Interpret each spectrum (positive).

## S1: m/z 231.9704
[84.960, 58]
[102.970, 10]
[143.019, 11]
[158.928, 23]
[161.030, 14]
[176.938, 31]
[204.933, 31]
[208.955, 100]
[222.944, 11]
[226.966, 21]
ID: Likely inorganic or metal-containing ion. Elutes at 0.2 min.

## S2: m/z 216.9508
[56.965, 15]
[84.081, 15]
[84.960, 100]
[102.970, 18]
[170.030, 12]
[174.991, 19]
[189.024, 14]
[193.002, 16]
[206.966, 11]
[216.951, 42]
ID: Formula: undetermined. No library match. Elutes at 0.2 min.

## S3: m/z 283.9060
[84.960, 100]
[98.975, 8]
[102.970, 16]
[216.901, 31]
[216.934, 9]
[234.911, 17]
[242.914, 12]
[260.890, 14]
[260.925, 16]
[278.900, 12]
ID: Tentative composition C7HCl2N3NaO2S+. Elutes at 0.3 min.

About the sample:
Species: Homo sapiens
Mass spectrometer: Q Exactive
Study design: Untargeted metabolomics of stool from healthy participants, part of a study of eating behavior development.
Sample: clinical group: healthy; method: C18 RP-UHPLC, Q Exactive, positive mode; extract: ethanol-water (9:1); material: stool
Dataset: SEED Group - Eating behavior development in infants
